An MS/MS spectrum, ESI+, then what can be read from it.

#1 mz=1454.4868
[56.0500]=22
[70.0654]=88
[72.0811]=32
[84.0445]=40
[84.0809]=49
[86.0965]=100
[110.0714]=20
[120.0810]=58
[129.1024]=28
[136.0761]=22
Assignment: Low-mass fragments fit 136.0761 C8H10NO+, 129.1024 C6H13N2O+, 120.0810 C8H10N+, 110.0714 C5H8N3+, 86.0965 C5H12N+, 84.0809 C5H10N+, 84.0445 C4H6NO+, 72.0811 C4H10N+, 70.0654 C4H8N+, 56.0500 C3H6N+. Often a marker: 136.0761 (tyrosine immonium), 120.0810 (phenylalanine immonium), 110.0714 (histidine immonium); isomers are possible. No confident formula. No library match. Elutes at 224 s.

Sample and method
Organism: Homo sapiens
Instrument: Q Exactive
Study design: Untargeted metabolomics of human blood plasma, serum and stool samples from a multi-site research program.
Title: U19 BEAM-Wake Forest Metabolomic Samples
Keywords: Serum, Plasma, Fecal
Accession: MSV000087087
